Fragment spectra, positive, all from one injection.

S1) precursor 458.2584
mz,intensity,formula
67.0551,24,C5H7+
69.0708,22,C5H9+
79.0550,25,C6H7+
81.0700,54,C6H9+
88.0394,68,C3H6NO2+
91.0549,23,C7H7+
93.0707,29,C7H9+
97.0116,33,C5H5S+
105.0710,21,C8H9+
107.0864,22,C8H11+
117.0700,59,C9H9+
119.0856,51,C9H11+
127.0770,24,
129.0706,15,C10H9+
131.0856,47,C10H11+
132.0114,38,C4H6NO2S+
133.1028,25,
143.0873,22,
147.0821,20,
161.0962,52,C11H13O+
193.0707,22,C7H13O6+
199.1141,23,C11H19OS+
283.2091,23,C17H31OS+
300.1257,69,C14H22NO4S+
301.2148,59,C20H29O2+
422.2357,100,C23H36NO4S+ (loss of 2 H2O)
423.2469,32,C23H37NO4S+•
440.2555,34,
Which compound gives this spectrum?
Likely formula C23H39NO6S ([M+H]+, ion C23H40NO6S+). Retention 3.7 min.
Candidates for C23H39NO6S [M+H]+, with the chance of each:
- 16% CCCCCC=CCC(O)C(C=CC(O)CC=CCCCC(=O)O)SCC(N)C(=O)O (in silico)
- 13% eLTB3, CCCCCC=CCC(O)CC=CC=CC(SCC(N)C(=O)O)C(O)CCCC(=O)O
- 71% something else

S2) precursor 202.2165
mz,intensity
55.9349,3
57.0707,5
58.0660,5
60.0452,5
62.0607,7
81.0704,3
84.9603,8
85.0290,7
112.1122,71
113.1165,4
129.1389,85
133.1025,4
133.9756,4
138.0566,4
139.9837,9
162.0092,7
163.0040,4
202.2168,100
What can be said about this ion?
Best ion formula, uncertain: C12H28NO+. Some main peaks are unassigned, so the spectrum may be mixed. Retention 3.7 min.

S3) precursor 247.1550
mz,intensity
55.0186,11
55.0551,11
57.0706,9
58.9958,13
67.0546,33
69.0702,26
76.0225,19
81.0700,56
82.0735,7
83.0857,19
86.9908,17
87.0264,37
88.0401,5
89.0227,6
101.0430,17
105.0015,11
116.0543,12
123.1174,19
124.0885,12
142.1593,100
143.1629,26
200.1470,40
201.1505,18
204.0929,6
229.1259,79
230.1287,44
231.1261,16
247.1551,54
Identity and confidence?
Tentatively 2-octyl-1,3-thiazolidine-4-carboxylic acid, CCCCCCCCC1NC(C(=O)O)CS1 (C12H23NO2S, [M+H]+). Class: Carboxylic acids and derivatives. What was isolated is the M+1 isotope of that ion. Retention 3.8 min.

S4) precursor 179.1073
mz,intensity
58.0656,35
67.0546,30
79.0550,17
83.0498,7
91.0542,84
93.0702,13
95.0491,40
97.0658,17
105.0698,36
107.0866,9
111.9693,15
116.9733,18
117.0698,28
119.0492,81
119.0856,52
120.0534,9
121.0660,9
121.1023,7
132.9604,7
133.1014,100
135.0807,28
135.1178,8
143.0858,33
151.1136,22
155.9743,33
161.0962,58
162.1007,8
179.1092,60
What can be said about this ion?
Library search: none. No formula scored well. Mass differences fit H2O to 161.0962, 2 H2O to 143.0858, CH2O2 to 133.1014, C2H4O2 to 119.0856. Fragments with one fitting formula: 135.1178 C10H15+, 133.1014 C10H13+, 121.1023 C9H13+, 121.0660 C8H9O+, 119.0856 C9H11+, 117.0698 C9H9+, 107.0866 C8H11+, 105.0698 C8H9+, 97.0658 C6H9O+, 93.0702 C7H9+, 91.0542 C7H7+, 83.0498 C5H7O+, 79.0550 C6H7+, 67.0546 C5H7+, 58.0656 C3H8N+. Often a marker: 91.0542 (benzyl or tropylium); isomers are possible. Retention 4.2 min.

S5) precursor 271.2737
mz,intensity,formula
72.0816,3,
81.0701,5,C6H9+
83.0863,3,
95.0860,4,
109.1022,3,
192.9130,4,
195.1411,22,
196.1441,3,
210.9240,6,
231.1755,5,
240.2098,6,
240.2319,100,C15H30NO+ (loss of CH5N)
241.2352,22,
248.9024,4,
254.2486,13,C16H32NO+ (loss of NH3)
255.1622,10,
271.2738,29,C16H35N2O+ precursor
What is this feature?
Likely formula C16H34N2O ([M+H]+, ion C16H35N2O+). Retention 4.3 min.
Candidates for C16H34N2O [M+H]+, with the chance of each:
- 16% N-[3-(methylamino)propyl]dodecanamide, CCCCCCCCCCCC(=O)NCCCNC
- 8% N-(3-aminopropyl)-N-methyldodecanamide, CCCCCCCCCCCC(=O)N(C)CCCN
- 76% something else

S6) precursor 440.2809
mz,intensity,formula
60.0811,5,C3H10N+
86.0965,18,C5H12N+
104.1070,86,C5H14NO+
105.1103,5,
125.0000,5,C2H6O4P+
158.0812,5,C7H12NO3+
184.0735,100,C5H15NO4P+
185.0771,5,
189.1640,4,
257.2115,6,C15H29O3+
422.2666,7,C20H41NO6P+ (loss of H2O)
440.2774,15,C20H43NO7P+ precursor
Annotation?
The ion is C20H43NO7P+. Class: Glycerophospholipids. Retention 4.4 min.

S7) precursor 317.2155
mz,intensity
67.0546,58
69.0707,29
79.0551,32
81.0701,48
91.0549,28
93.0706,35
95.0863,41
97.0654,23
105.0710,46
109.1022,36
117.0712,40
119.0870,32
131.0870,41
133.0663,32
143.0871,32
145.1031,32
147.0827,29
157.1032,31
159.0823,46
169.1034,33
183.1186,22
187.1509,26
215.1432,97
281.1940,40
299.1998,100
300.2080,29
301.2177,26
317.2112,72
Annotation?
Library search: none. No formula scored well. Mass differences fit 2 H2O to 281.1940. Fragments with one fitting formula: 109.1022 C8H13+, 105.0710 C8H9+, 97.0654 C6H9O+, 95.0863 C7H11+, 93.0706 C7H9+, 91.0549 C7H7+, 81.0701 C6H9+, 79.0551 C6H7+, 69.0707 C5H9+, 67.0546 C5H7+. Often a marker: 91.0549 (benzyl or tropylium); isomers are possible. Retention 4.6 min.

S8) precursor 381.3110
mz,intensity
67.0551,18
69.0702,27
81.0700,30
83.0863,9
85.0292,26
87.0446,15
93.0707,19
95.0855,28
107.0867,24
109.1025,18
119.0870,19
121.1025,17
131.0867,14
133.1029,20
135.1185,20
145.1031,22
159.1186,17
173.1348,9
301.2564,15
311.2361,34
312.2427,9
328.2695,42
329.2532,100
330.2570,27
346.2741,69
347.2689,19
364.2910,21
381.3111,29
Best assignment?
Best ion formula, uncertain: C22H41N2O3+. This spectrum alone may not be enough to confirm it. Retention 4.6 min.

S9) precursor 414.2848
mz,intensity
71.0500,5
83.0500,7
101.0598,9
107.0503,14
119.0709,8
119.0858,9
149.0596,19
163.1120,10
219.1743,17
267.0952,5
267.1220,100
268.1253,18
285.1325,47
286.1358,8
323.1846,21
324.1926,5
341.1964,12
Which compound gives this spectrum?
The ion is C22H40NO6+. Some main peaks are unassigned, so the spectrum may be mixed. Retention 4.7 min.

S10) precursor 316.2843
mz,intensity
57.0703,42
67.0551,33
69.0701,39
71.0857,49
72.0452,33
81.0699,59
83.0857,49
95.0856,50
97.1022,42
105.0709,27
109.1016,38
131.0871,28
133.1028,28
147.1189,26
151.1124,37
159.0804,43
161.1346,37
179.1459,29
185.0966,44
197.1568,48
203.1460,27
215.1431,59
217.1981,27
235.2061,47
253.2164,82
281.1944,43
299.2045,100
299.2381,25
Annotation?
Best ion formula, uncertain: C18H38NO3+. Retention 4.7 min.

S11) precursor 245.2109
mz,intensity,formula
55.0550,22,C4H7+
57.0707,23,C4H9+
67.0548,15,C5H7+
69.0707,38,C5H9+
71.0863,15,C5H11+
81.0707,25,C6H9+
83.0822,4,
83.0857,30,C6H11+
85.1021,7,C6H13+
93.0704,12,C7H9+
95.0855,30,C7H11+
97.0656,8,C6H9O+
97.1012,48,C7H13+
107.0866,25,C8H11+
109.1022,17,C8H13+
111.0817,16,
111.1183,6,
121.1025,24,
124.0872,100,
125.0962,41,C8H13O+
135.1186,26,
139.1134,5,
149.1338,8,
153.1292,7,
167.1443,8,C11H19O+ (loss of C3H10O2)
189.1127,37,
191.1802,34,C14H23+ (loss of 3 H2O)
228.2355,5,
Annotation?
Likely formula C14H28O3 ([M+H]+, ion C14H29O3+). Class: Fatty Acyls. Retention 4.8 min.

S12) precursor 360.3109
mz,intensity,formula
57.0706,8,C4H9+
69.0703,5,C5H9+
79.0549,4,C6H7+
81.0708,9,C6H9+
83.0855,16,C6H11+
85.0286,19,C4H5O2+
86.0325,4,
93.0699,15,C7H9+
95.0856,30,C7H11+
96.0895,5,
97.0653,7,C6H9O+
107.0856,22,C8H11+
109.1013,20,C8H13+
119.0865,8,C9H11+
121.1013,24,C9H13+
125.0975,5,
135.1170,100,C10H15+
136.1223,10,
145.1033,4,
149.1342,11,
153.1273,18,C10H17O+
191.1796,54,C14H23+
192.1860,11,
209.1933,8,
360.3127,4,C20H42NO4+ precursor
Identity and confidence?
Best ion formula, uncertain: C20H42NO4+. Retention 4.8 min.
Candidates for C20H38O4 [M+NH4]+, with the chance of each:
- 6% 3-hexanoyloxytetradecanoic acid, CCCCCCCCCCCC(CC(=O)O)OC(=O)CCCCC
- 4% 8-hexanoyloxytetradecanoic acid, CCCCCCC(CCCCCCC(=O)O)OC(=O)CCCCC
- 90% something else

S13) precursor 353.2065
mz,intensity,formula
67.0550,13,C5H7+
69.0705,7,C5H9+
71.0498,6,C4H7O+
71.0862,4,C5H11+
81.0704,13,C6H9+
91.0546,5,C7H7+
93.0708,16,C7H9+
95.0859,8,C7H11+
99.0448,14,C5H7O2+
107.0865,6,C8H11+
109.1023,5,C8H13+
117.0554,11,C5H9O3+
117.0714,5,
119.0025,7,
119.0863,6,C9H11+
121.0661,4,
121.1022,5,C9H13+
135.1178,7,C10H15+
147.0813,4,C10H11O+
147.1178,5,C11H15+
151.1134,4,
165.0094,5,
219.0927,7,
277.2195,4,
294.2465,6,
301.2194,5,
308.9044,18,
353.2079,100,C18H34KO4+ precursor
Best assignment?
Best ion formula, uncertain: C18H34KO4+. This ion alone may not settle the call. Retention 4.9 min.

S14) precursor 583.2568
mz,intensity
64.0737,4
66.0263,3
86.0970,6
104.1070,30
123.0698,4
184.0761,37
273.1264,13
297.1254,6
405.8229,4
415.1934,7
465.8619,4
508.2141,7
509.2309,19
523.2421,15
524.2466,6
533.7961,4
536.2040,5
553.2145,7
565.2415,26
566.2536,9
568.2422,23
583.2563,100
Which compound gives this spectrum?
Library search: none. No formula scored well. Fragments with one fitting formula: 104.1070 C5H14NO+, 86.0970 C5H12N+. Often a marker: 104.1070 (choline); isomers are possible. Retention 4.9 min.

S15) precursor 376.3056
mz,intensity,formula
57.0704,7,C4H9+
59.0496,5,C3H7O+
69.0702,8,C5H9+
81.0700,4,C6H9+
83.0857,16,C6H11+
89.0597,28,
93.0699,12,C7H9+
95.0855,34,C7H11+
97.0649,8,C6H9O+
97.1022,3,
107.0707,4,
107.0856,24,C8H11+
109.1012,20,C8H13+
119.0857,5,C9H11+
121.1013,22,C9H13+
123.1184,3,
125.0962,5,C8H13O+
133.0862,13,
135.1170,100,C10H15+
136.1205,12,
149.1326,10,C11H17+
151.0966,52,C6H15O4+
152.1002,4,
153.1274,16,C10H17O+
191.1796,36,C14H23+
192.1834,9,
209.1901,7,
Identity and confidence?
Likely formula C20H38O5 ([M+NH4]+, ion C20H42NO5+). Retention 4.9 min.

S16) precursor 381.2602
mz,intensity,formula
59.0499,1,C3H7O+
85.0285,5,C4H5O2+
87.0440,4,C4H7O2+
119.0866,1,
127.0379,1,
129.0539,1,
171.0628,22,C6H12NaO4+
172.0688,2,
173.0786,3,C6H14NaO4+
365.2116,1,
381.2611,100,C20H38NaO5+ precursor
Best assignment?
Likely formula C20H38O5 ([M+Na]+, ion C20H38NaO5+). This ion alone may not settle the call. Retention 4.9 min.

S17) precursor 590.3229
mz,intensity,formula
86.0965,18,C5H12N+
104.1070,100,C5H14NO+
105.1104,5,
146.9819,18,C2H5NaO4P+
531.2491,29,C27H41NaO7P+ (loss of C3H9N)
532.2524,10,
590.3214,5,C30H50NNaO7P+ precursor
Best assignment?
Tentatively the lipid LPC 22:6 (C30H50NO7P, [M+Na]+). Retention 5.1 min.

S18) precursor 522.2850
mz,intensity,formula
60.0812,6,C3H10N+
81.0701,4,
86.0965,20,C5H12N+
87.0997,5,
88.0393,8,C3H6NO2+
95.0856,3,
104.1070,91,C5H14NO+
105.1104,23,
106.0499,4,
125.0000,8,C2H6O4P+
184.0736,100,C5H15NO4P+
185.0771,28,
186.0780,7,
337.2732,8,C21H37O3+
338.2767,3,
503.3332,6,
What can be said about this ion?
Tentatively the lipid LPS 18:2 (C24H44NO9P, [M+H]+). Retention 5.1 min.

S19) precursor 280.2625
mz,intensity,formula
55.0547,26,C4H7+
57.0704,29,C4H9+
67.0546,57,C5H7+
69.0702,53,C5H9+
71.0859,23,C5H11+
81.0701,96,C6H9+
83.0857,47,C6H11+
91.0543,12,C7H7+
93.0699,17,C7H9+
95.0856,100,C7H11+
96.0889,13,
97.1013,37,C7H13+
100.0759,13,C5H10NO+
107.0856,23,C8H11+
109.1013,61,C8H13+
114.0917,12,C6H12NO+
119.0857,18,C9H11+
121.1014,25,C9H13+
123.1169,33,C9H15+
133.1017,28,C10H13+
135.1170,19,C10H15+
137.1329,14,C10H17+
147.1170,19,C11H15+
149.1327,13,C11H17+
161.1324,18,
245.2261,36,C18H29+ (loss of H2O + NH3)
263.2366,37,C18H31O+ (loss of NH3)
280.2626,23,C18H34NO+ precursor
What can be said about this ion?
Tentatively the lipid FA 18:2 amide (C18H33NO, [M+H]+). Retention 5.1 min.

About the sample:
Sample origin: Mus musculus
Instrument: Q-Exactive
Preparation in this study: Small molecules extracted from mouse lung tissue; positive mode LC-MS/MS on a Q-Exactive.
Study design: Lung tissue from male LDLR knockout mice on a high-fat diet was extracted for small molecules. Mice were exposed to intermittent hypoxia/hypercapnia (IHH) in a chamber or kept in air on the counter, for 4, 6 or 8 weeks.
Method: positive mode LC-MS/MS, Q-Exactive
Treatment: air control
Genotype: LDLR knockout
Medium: high-fat diet
Material: lung tissue
Time: 4 weeks
Latitude and longitude as deposited: 32.84 N, 117.26 W
Setting: On counter
Title: Mouse Lung Tissue Extract
Tags: Mouse, Lung
